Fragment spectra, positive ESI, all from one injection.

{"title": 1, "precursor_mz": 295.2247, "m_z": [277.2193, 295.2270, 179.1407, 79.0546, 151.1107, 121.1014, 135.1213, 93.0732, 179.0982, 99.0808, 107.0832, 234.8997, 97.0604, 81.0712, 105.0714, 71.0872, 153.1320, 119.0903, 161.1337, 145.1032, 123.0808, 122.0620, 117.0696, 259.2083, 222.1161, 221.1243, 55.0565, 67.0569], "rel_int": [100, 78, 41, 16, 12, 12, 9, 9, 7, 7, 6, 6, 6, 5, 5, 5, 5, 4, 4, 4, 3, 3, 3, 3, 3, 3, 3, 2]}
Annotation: Fragments with one fitting formula: 79.0546 C6H7+. RT 9.4 min.

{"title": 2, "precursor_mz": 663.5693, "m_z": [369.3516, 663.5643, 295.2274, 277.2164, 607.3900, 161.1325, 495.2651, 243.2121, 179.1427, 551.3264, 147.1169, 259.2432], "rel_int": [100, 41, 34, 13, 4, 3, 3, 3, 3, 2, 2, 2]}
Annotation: Likely formula C45H74O3 ([M+H]+, ion C45H75O3+). Likely class: Steroids and steroid derivatives. RT 9.4 min.
Ranked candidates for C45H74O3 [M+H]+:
- CCCCCc1oc(CCCCCCC(=O)OC2CCC3(C)C(=CCC4C3CCC3(C)C(C(C)CCCC(C)C)CCC43)C2)c(C)c1C 0.14
- something else 0.86
Peak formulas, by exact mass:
- 277.2164: C18H29O2+
- 295.2274: C18H31O3+
- 369.3516: C27H45+

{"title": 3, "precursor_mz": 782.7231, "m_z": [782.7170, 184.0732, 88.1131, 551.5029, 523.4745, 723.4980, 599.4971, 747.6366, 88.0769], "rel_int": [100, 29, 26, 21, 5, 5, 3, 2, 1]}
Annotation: Fragments with one fitting formula: 88.1131 C5H14N+, 88.0769 C4H10NO+. RT 9.4 min.

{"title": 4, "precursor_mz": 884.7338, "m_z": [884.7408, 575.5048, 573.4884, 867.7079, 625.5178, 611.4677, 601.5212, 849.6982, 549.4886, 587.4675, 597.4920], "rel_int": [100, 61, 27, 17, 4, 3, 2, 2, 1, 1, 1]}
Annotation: Best ion formula, uncertain: C55H98NO7+. RT 9.5 min.
Peak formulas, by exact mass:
- 573.4884: C37H65O4+
- 575.5048: C37H67O4+
- 611.4677: C39H63O5+
- 625.5178: C41H69O4+
- 867.7079: C55H95O7+
- 884.7408: C55H98NO7+ (precursor)

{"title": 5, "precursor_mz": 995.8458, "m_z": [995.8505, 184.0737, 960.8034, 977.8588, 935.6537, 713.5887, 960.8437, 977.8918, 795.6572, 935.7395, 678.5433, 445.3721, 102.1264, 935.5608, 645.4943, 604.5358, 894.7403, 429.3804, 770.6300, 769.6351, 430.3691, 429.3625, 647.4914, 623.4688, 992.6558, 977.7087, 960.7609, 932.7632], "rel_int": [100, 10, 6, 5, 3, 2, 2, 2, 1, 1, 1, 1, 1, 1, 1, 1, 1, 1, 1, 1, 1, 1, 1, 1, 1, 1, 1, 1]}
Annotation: Best ion formula, uncertain: C59H116N2O7P+. This scan alone may not settle the call. RT 9.5 min.

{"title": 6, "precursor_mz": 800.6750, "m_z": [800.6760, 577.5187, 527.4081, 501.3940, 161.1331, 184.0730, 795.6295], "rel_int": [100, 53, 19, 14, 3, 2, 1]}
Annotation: Best ion formula, uncertain: C50H90NO6+. RT 9.6 min.
Peak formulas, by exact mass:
- 161.1331: C12H17+
- 501.3940: C32H53O4+
- 527.4081: C34H55O4+
- 577.5187: C37H69O4+
- 800.6760: C50H90NO6+ (precursor)

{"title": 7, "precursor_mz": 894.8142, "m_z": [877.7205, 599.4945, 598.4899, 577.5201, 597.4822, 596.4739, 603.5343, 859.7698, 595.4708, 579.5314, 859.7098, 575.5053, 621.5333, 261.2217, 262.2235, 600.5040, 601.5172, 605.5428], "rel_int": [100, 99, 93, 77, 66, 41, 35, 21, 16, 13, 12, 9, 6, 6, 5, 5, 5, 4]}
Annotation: Ion formula C55H108NO7+; adduct and structure open. This scan alone may not settle the call. RT 9.6 min.

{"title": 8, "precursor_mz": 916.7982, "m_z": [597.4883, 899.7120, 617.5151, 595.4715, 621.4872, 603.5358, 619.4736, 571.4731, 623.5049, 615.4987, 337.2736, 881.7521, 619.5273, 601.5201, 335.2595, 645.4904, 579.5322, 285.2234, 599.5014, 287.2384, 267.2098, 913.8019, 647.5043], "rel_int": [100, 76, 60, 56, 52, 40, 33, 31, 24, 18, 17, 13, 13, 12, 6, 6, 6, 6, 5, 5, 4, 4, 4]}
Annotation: Ion formula C57H106NO7+; adduct and structure open. This scan alone may not settle the call. RT 9.6 min.

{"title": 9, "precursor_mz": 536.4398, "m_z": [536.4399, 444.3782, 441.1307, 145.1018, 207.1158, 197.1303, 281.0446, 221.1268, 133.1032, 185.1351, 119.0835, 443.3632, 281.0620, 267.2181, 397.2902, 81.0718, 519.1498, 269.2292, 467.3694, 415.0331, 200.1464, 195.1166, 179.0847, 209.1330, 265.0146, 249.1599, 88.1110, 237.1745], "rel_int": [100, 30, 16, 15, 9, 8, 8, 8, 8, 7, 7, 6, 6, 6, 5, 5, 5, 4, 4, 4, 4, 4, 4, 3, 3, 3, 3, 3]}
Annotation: Fragments with one fitting formula: 145.1018 C11H13+. RT 9.6 min.

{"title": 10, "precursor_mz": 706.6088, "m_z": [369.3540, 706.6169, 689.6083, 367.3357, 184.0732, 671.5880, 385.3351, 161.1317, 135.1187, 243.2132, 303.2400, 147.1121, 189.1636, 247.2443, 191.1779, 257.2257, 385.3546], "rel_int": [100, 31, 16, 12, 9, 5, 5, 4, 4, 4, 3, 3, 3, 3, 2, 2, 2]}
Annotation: Probably CE 20:4;O, C47H76O3, as [M+NH4]+. This scan alone may not settle the call. RT 9.7 min.
Peak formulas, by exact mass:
- 367.3357: C27H43+
- 369.3540: C27H45+
- 706.6169: C47H80NO3+ (precursor)

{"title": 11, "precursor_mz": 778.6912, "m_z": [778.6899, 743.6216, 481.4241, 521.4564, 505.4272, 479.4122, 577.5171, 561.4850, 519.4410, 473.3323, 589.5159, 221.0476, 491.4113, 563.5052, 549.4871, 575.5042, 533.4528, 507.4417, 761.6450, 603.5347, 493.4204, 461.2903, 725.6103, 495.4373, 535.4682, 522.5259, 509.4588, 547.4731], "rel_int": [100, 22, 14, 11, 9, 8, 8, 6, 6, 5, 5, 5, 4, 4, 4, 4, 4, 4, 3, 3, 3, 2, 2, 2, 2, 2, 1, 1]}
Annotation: Ion formula C48H92NO6+; adduct and structure open. Likely class: Glycerolipids. RT 9.7 min.
Peak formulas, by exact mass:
- 479.4122: C30H55O4+
- 481.4241: C30H57O4+
- 491.4113: C31H55O4+
- 505.4272: C32H57O4+
- 507.4417: C32H59O4+
- 509.4588: C32H61O4+
- 519.4410: C33H59O4+
- 521.4564: C33H61O4+
- 522.5259: C34H68NO2+
- 547.4731: C35H63O4+
- 549.4871: C35H65O4+
- 563.5052: C36H67O4+
- 575.5042: C37H67O4+
- 603.5347: C39H71O4+
- 778.6899: C48H92NO6+ (precursor)

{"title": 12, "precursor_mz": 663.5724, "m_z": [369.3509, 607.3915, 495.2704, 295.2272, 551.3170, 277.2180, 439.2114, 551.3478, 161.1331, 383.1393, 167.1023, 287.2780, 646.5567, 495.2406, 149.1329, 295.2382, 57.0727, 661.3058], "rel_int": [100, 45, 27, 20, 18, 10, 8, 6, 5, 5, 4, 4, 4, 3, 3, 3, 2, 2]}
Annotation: Best ion formula, uncertain: C45H75O3+. RT 9.7 min.
Peak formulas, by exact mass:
- 161.1331: C12H17+
- 277.2180: C18H29O2+
- 295.2272: C18H31O3+
- 369.3509: C27H45+

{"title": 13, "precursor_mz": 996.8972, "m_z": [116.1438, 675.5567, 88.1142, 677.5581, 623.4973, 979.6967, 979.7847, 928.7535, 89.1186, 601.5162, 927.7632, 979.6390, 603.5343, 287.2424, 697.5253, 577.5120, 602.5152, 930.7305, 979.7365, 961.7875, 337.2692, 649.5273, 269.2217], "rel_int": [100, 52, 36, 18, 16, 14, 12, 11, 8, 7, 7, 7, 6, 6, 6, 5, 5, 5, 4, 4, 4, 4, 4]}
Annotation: Best ion formula, uncertain: C64H118NO6+. This scan alone may not settle the call. RT 10.2 min.
Peak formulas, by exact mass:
- 602.5152: C38H68NO4+
- 603.5343: C39H71O4+
- 675.5567: C42H75O6+
- 677.5581: C41H75NO6+•

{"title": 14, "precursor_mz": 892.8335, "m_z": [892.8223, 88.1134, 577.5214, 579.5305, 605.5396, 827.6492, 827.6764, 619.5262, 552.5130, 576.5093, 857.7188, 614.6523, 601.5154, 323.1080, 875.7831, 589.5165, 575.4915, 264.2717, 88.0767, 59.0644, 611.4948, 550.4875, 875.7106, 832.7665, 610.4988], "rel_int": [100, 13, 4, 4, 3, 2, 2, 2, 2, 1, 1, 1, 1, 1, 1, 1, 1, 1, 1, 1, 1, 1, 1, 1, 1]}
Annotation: Best ion formula, uncertain: C56H110NO6+. RT 10.3 min.

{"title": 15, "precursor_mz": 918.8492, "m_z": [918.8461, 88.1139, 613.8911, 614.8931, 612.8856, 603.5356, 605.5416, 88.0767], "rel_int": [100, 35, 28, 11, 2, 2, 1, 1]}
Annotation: Best ion formula, uncertain: C58H112NO6+. RT 10.3 min.

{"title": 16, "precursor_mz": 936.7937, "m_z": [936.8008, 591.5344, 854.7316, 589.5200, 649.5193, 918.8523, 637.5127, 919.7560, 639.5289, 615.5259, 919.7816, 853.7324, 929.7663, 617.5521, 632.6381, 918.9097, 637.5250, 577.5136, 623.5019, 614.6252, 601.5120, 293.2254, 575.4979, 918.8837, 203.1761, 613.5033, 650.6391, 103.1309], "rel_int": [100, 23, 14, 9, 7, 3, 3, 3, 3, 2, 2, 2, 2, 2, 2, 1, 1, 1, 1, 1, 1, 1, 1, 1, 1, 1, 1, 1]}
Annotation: Best ion formula, uncertain: C60H104NO6+. RT 10.3 min.

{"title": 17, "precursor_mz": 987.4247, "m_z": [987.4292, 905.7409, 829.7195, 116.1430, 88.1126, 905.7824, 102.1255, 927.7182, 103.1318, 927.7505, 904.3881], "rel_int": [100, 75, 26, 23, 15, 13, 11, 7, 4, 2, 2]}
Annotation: Fragments with one fitting formula: 116.1430 C7H18N+, 88.1126 C5H14N+. RT 10.4 min.

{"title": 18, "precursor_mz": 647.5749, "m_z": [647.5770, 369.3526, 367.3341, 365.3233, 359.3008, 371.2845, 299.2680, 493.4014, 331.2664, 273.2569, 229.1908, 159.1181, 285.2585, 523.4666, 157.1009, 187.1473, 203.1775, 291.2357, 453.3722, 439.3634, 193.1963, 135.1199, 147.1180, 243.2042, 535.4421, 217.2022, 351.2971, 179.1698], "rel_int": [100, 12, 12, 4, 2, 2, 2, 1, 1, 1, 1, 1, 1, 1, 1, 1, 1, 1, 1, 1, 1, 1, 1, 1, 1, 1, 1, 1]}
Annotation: Probably CE 18:3, C45H74O2, as [M+H]+. RT 10.4 min.

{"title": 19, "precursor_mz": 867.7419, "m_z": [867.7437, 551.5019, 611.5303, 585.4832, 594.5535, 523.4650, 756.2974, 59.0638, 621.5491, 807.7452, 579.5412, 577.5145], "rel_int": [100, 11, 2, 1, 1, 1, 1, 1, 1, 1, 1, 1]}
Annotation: Best ion formula, uncertain: C56H99O6+. RT 10.5 min.
Peak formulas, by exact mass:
- 551.5019: C35H67O4+
- 621.5491: C39H73O5+
- 867.7437: C56H99O6+ (precursor)

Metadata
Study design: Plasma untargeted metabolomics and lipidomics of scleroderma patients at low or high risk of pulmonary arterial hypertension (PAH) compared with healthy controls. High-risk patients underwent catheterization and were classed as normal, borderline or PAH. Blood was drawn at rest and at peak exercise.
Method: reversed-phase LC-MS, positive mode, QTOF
Run type: pooled QC
Dataset: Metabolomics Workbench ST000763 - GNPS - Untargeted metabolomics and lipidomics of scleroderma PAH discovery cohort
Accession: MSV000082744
